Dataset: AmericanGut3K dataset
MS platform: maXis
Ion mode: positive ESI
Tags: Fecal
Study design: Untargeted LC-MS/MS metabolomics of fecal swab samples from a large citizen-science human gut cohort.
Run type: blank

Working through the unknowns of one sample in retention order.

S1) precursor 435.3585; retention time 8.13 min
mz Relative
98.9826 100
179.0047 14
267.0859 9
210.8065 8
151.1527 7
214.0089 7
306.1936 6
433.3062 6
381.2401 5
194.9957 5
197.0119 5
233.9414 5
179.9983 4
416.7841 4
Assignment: Tentative composition C24H52O4P+. Some main peaks are unassigned, so the spectrum may be mixed.

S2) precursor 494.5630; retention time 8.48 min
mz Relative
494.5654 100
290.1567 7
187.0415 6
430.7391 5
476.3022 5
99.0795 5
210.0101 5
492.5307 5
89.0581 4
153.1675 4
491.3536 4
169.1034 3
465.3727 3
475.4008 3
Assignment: Tentative composition C34H72N+. A better scan would help confirm this.

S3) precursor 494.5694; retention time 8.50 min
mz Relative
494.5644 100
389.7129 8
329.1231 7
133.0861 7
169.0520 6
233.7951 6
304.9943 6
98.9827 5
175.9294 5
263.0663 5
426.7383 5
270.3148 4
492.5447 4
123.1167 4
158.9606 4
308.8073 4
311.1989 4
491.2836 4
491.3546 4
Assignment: Tentative composition C34H72N+. A better scan would help confirm this.

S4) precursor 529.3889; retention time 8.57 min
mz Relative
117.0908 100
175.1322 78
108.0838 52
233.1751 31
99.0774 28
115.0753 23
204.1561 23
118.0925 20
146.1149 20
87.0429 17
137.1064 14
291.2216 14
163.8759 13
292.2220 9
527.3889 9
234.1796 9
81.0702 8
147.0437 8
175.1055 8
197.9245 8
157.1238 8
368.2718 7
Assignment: Tentative composition C33H53O5+. A better scan would help confirm this.
Annotated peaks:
  233.1751: C12H25O4+
  175.1322: C9H19O3+
  147.0437: C9H7O2+
  117.0908: C6H13O2+
  115.0753: C6H11O2+
  87.0429: C4H7O2+
  81.0702: C6H9+

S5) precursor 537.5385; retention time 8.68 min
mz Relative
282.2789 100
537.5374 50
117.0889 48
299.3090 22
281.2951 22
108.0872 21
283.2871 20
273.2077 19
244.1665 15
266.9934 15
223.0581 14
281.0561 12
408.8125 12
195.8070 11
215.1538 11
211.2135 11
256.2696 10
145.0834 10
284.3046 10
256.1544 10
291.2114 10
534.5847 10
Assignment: Tentative composition C34H69N2O2+. A better scan would help confirm this.

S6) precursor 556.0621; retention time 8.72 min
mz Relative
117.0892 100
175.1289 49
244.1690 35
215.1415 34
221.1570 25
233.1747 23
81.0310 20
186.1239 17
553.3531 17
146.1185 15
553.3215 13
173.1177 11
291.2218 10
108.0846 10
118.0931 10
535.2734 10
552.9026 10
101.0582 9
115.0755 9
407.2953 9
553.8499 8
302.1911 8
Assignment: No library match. No formula scored well. Small ions: 173.1177 C9H17O3+, 115.0755 C6H11O2+.

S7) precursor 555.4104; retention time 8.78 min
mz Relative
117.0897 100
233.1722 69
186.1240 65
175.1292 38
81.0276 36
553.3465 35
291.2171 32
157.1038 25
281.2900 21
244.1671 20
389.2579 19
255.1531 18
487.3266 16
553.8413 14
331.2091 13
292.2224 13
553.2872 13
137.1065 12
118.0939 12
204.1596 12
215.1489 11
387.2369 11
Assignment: Tentative composition C28H59O10+. Some main peaks are unassigned, so the spectrum may be mixed.

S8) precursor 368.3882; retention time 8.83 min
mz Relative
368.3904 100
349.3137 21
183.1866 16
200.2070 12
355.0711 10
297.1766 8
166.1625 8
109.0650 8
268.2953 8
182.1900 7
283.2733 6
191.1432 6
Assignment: Ion formula C24H50NO+; adduct and structure open. A better scan would help confirm this.

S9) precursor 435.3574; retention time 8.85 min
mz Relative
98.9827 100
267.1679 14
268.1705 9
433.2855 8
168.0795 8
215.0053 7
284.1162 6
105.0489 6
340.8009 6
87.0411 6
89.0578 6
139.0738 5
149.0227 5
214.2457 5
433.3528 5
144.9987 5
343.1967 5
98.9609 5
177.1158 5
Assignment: Tentative composition C24H52O4P+. A better scan would help confirm this.

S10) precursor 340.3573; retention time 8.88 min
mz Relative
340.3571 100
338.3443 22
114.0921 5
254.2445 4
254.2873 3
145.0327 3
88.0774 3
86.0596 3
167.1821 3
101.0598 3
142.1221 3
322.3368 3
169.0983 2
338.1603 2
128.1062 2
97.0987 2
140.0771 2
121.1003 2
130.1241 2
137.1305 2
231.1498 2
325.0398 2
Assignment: Tentative composition C22H46NO+.

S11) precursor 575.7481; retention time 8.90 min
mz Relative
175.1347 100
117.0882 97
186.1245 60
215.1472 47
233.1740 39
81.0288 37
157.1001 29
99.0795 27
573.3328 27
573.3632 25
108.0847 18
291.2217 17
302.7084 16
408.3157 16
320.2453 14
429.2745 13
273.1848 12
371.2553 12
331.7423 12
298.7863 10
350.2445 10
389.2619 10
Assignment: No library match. No formula scored well. Small ions: 157.1001 C12H13+.

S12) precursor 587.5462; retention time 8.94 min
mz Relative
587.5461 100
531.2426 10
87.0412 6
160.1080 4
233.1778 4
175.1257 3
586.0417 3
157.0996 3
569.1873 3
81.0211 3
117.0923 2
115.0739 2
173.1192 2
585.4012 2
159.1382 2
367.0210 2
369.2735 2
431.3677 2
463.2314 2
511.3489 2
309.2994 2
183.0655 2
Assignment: Tentative composition C36H72N2NaO2+. This ion alone may not settle the call.

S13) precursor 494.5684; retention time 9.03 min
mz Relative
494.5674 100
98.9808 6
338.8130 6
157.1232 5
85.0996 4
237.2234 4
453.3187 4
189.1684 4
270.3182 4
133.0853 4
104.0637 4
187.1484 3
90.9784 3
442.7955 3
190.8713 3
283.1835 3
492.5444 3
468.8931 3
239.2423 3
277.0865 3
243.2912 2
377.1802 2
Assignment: Tentative composition C34H72N+. A better scan would help confirm this.

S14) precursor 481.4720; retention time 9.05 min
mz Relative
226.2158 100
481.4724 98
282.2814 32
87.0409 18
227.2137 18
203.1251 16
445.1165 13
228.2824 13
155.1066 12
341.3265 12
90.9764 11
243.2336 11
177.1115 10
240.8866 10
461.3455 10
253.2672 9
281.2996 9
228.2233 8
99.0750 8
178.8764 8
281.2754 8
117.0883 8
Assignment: Ion formula C30H61N2O2+; adduct and structure open. A better scan would help confirm this.

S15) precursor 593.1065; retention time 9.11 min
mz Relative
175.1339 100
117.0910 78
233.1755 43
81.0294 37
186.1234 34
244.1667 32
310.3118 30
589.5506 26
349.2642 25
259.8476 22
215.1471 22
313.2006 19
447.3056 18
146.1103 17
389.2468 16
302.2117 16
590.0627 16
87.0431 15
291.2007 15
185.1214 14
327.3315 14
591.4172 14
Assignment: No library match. No formula scored well. Small ions: 87.0431 C4H7O2+.

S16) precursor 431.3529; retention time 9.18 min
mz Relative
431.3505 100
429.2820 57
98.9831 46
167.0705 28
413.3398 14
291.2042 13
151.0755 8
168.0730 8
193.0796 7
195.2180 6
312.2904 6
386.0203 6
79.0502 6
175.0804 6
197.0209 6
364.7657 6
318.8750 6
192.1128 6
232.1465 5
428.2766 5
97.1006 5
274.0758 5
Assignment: Tentative composition C28H47O3+.

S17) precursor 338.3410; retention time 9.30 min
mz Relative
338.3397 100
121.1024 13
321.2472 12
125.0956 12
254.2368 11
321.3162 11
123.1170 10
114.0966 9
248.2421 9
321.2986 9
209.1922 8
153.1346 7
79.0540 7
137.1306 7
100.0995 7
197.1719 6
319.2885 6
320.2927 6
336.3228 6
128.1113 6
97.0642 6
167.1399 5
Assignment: Tentative composition C22H44NO+.

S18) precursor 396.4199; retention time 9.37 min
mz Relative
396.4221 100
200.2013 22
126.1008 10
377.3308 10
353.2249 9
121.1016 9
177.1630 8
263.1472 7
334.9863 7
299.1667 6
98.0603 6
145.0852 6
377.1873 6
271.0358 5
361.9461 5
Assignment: Tentative composition C26H54NO+.

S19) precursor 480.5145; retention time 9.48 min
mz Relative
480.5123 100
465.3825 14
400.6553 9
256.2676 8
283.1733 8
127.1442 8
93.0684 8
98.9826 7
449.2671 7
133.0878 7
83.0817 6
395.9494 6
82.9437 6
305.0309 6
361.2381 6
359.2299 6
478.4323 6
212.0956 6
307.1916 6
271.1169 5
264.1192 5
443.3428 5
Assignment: Tentative composition C32H66NO+. A better scan would help confirm this.

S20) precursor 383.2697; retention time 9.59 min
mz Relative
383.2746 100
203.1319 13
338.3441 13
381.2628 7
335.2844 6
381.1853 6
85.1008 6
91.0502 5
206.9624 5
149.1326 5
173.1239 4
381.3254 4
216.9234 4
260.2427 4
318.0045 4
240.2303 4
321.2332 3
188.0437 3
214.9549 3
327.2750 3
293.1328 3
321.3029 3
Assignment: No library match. No formula scored well. Small ions: 149.1326 C11H17+, 85.1008 C6H13+.

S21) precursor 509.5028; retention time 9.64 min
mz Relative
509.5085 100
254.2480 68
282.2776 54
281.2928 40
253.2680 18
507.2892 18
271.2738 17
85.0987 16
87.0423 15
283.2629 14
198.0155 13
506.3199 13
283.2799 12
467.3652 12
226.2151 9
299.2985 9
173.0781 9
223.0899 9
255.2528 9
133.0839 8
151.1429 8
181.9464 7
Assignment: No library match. Candidate ion formulas, none certain: C32H65N2O2+ (41% of fragment height).

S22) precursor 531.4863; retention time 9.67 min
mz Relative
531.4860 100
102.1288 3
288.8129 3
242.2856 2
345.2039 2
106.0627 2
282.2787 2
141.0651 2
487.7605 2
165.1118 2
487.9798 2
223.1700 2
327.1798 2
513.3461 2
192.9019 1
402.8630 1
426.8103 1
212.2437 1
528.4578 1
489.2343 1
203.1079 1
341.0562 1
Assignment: Ion formula C32H64N2NaO2+; adduct and structure open. This ion alone may not settle the call.
